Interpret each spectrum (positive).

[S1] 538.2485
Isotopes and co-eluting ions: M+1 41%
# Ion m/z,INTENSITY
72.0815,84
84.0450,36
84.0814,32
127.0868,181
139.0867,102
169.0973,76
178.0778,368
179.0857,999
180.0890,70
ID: Low-mass fragments fit 169.0973 C8H13N2O2+, 139.0867 C7H11N2O+, 127.0868 C6H11N2O+, 72.0815 C4H10N+. Formula candidates: C28H36N5O4S+ (98% of fragment height). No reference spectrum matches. Eluted at 6.0 min. CE 55.

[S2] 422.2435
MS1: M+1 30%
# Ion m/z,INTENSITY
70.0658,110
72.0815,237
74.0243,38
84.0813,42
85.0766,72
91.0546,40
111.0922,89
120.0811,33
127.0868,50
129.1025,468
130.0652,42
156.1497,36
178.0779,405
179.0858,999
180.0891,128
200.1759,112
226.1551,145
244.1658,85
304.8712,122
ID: Tentative composition C25H32N3O3+. This ion alone may not settle the call. Confidence 0.53. Eluted at 6.0 min. CE 55.
Fragment ions: 70.0658: C4H8N+; 72.0815: C4H10N+; 84.0813: C5H10N+; 85.0766: C4H9N2+; 91.0546: C7H7+; 111.0922: C6H11N2+; 127.0868: C6H11N2O+; 129.1025: C6H13N2O+; 130.0652: C9H8N+; 178.0779: C14H10+•; 179.0858: C14H11+; 200.1759: C10H22N3O+; 226.1551: C11H20N3O2+; 244.1658: C11H22N3O3+

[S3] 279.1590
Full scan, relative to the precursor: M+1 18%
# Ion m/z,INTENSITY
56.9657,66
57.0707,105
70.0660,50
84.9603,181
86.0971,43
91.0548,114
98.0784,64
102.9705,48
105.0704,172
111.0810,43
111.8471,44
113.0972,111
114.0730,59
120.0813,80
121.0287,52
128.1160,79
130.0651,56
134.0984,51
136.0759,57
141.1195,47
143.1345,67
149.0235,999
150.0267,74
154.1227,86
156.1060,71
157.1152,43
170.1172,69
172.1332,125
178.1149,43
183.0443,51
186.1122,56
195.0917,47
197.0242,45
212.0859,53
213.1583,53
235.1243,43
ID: Tentatively Dibutyl phthalate, CCCCOC(=O)c1ccccc1C(=O)OCCCC or a related isomer (C16H22O4, [M+H]+). Confidence 0.56. Eluted at 6.0 min. CE 55.
Fragment ions: 57.0707: C4H9+; 91.0548: C7H7+; 105.0704: C8H9+; 111.0810: C7H11O+; 113.0972: C7H13O+; 121.0287: C7H5O2+; 149.0235: C8H5O3+
Structure candidates for C16H22O4 [M+H]+, most likely first: Dibutyl phthalate, CCCCOC(=O)c1ccccc1C(=O)OCCCC (35%); Diisobutyl phthalate, CC(C)COC(=O)c1ccccc1C(=O)OCC(C)C (12%); Octyl hydrogen phthalate, CCCCCCCCOC(=O)c1ccccc1C(=O)O (9%); Butyl isobutyl phthalate, CCCCOC(=O)c1ccccc1C(=O)OCC(C)C (6%); 2-Methyl butyl propyl phthalate, CCCOC(=O)c1ccccc1C(=O)OCC(C)CC (5%); none of these (33%)

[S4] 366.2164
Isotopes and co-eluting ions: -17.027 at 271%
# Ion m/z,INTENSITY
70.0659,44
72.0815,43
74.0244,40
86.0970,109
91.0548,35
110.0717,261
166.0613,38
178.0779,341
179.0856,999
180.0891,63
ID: Tentative composition C22H28N3O2+. This ion alone may not settle the call. Confidence 0.85. Eluted at 6.0 min. CE 55.
Fragment ions: 70.0659: C4H8N+; 72.0815: C4H10N+; 74.0244: C2H4NO2+; 86.0970: C5H12N+; 110.0717: C5H8N3+; 178.0779: C14H10+•; 179.0856: C14H11+

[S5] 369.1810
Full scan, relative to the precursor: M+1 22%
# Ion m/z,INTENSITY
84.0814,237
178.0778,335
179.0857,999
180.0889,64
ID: Likely formula C21H24N2O4 ([M+H]+, ion C21H25N2O4+). Confidence 0.72. Eluted at 6.0 min. CE 55.
Fragment ions: 84.0814: C5H10N+; 178.0778: C14H10+•; 179.0857: C14H11+
Structure candidates for C21H24N2O4 [M+H]+, most likely first: NC(CCCCNC(=O)OCC1c2ccccc2-c2ccccc21)C(=O)O (30%); Fmoc-Lys-OH, NCCCCC(NC(=O)OCC1c2ccccc2-c2ccccc21)C(=O)O (27%); none of these (43%)

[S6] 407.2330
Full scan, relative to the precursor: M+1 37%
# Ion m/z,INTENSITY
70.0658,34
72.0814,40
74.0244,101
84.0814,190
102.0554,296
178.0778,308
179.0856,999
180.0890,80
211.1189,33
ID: Low-mass fragments fit 102.0554 C4H8NO2+, 84.0814 C5H10N+, 74.0244 C2H4NO2+. Commonly read as 84.0814 (lysine or pipecolate immonium), though other structures fit. Formula: undetermined. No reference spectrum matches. Eluted at 6.0 min. CE 55.

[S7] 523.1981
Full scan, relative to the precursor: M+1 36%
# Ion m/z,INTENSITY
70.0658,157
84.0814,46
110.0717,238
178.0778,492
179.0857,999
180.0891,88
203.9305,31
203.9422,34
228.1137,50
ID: Low-mass fragments fit 110.0717 C5H8N3+, 70.0658 C4H8N+. Commonly read as 110.0717 (histidine immonium), 70.0658 (proline immonium), though other structures fit. Formula: undetermined. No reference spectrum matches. Eluted at 6.0 min. CE 55.

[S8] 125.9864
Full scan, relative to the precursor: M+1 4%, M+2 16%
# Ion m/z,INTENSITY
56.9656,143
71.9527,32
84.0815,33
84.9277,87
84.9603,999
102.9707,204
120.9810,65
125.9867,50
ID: Probably not a sample metabolite as such: calcium adduct ion, CaC3H4NO2+. Confidence 0.65. Eluted at 6.1 min. CE 55.

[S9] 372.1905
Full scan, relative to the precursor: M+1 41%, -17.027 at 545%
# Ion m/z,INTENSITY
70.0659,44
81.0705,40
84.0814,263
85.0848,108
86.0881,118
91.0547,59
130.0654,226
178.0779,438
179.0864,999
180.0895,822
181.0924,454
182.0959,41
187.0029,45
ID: Tentative composition C20H26N3O4+. This ion alone may not settle the call. Confidence 0.62. Eluted at 6.1 min. CE 55.
Fragment ions: 70.0659: C4H8N+; 84.0814: C5H10N+; 91.0547: C7H7+; 130.0654: C9H8N+; 178.0779: C14H10+•; 179.0864: C14H11+; 180.0895: C9H12N2O2+•

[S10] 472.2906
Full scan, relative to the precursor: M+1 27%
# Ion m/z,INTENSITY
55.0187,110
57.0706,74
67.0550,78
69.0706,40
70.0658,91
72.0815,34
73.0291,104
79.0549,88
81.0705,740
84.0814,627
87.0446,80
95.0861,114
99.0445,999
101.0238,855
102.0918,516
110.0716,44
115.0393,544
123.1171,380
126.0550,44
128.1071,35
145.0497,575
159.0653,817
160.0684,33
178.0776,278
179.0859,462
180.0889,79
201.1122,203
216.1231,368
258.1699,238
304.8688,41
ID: Tentative composition C24H42NO8+. Confidence 0.61. Eluted at 6.1 min. CE 55.
Fragment ions: 55.0187: C3H3O+; 57.0706: C4H9+; 67.0550: C5H7+; 69.0706: C5H9+; 70.0658: C4H8N+; 73.0291: C3H5O2+; 79.0549: C6H7+; 81.0705: C6H9+; 84.0814: C5H10N+; 87.0446: C4H7O2+; 95.0861: C7H11+; 99.0445: C5H7O2+; 101.0238: C4H5O3+; 102.0918: C5H12NO+; 115.0393: C5H7O3+; 123.1171: C9H15+; 126.0550: C6H8NO2+; 145.0497: C6H9O4+; 159.0653: C7H11O4+; 178.0776: C14H10+•; 179.0859: C14H11+; 201.1122: C10H17O4+; 216.1231: C10H18NO4+

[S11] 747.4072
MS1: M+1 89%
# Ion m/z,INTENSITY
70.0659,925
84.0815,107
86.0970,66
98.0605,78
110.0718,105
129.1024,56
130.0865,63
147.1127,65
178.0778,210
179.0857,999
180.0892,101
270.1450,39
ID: Low-mass fragments fit 130.0865 C6H12NO2+, 129.1024 C6H13N2O+, 110.0718 C5H8N3+, 98.0605 C5H8NO+, 86.0970 C5H12N+, 84.0815 C5H10N+, 70.0659 C4H8N+. Commonly read as 70.0659 (proline immonium), though other structures fit. Formula: undetermined. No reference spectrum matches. Eluted at 6.1 min. CE 55.

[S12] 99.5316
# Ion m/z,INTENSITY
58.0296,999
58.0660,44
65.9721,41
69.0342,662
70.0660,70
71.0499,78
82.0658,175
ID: Formula: undetermined. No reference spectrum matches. The spectrum may be mixed. Eluted at 6.1 min. CE 55.

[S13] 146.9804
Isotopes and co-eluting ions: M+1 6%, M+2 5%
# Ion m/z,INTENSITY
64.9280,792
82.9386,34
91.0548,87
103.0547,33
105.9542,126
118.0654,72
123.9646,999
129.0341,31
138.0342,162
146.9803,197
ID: Likely inorganic or metal-containing ion. Confidence 0.80. Eluted at 6.1 min. CE 55.

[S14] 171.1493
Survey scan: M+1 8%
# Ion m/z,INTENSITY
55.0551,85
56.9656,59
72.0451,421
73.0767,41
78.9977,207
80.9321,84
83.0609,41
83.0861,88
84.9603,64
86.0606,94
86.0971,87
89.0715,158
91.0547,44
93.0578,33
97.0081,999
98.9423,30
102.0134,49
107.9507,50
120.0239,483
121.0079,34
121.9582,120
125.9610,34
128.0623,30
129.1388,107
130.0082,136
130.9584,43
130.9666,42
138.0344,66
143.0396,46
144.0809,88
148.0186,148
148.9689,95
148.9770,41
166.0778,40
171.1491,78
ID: Tentative composition C9H19N2O+. Some main peaks are unassigned, so the spectrum may be mixed. Eluted at 6.1 min. CE 55.

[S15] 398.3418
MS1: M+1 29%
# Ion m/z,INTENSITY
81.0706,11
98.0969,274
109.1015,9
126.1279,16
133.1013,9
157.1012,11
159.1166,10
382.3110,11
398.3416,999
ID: Tentatively Solanidine, CC1CCC2C(C)C3C(CC4C5CC=C6CC(O)CCC6(C)C5CCC43C)N2C1 or a related isomer (C27H43NO, [M+H]+). Confidence 0.67. Eluted at 6.1 min. CE 55.
Fragment ions: 81.0706: C6H9+; 98.0969: C6H12N+; 126.1279: C8H16N+; 382.3110: C26H40NO+; 398.3416: precursor
Structure candidates for C27H43NO [M+H]+, most likely first: Solanidine, CC1CCC2C(C)C3C(CC4C5CC=C6CC(O)CCC6(C)C5CCC43C)N2C1 (49%); CC1CCC2C(C)C3(C)C4CCC5C(CC=C6CC(O)CCC65C)C4CC3N2C1 (7%); CC1CCC2C(C)C3CCC4C5CC=C6CC(O)CCC6(C)C5CCC34CN2C1 (6%); Veralinine, CC1CCC(C(C)C2(C)CCC3C2=CCC2C3CC=C3CC(O)CCC32C)NC1 (5%); CC1CCC2C(C)C3CCC4C(CC5C4CC=C4CC(O)CCC45C)C3CN2C1 (4%); none of these (29%)

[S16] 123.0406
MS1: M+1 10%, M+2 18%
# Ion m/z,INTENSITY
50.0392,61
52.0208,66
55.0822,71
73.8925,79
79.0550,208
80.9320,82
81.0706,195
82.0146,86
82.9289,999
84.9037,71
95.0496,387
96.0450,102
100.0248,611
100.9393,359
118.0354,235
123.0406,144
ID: Formula: undetermined. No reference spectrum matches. Eluted at 6.1 min. CE 55.

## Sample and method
Source: Bacteroides thetaiotaomicron
Mass spectrometer: Thermo Q-Exactive HF
Time: 24 h
Material: microbial cells
Treatment: 13C-labelled inulin tracer
Method: Fmoc-derivatization-LC-HRMS
Strain: ATCC 29148
Project: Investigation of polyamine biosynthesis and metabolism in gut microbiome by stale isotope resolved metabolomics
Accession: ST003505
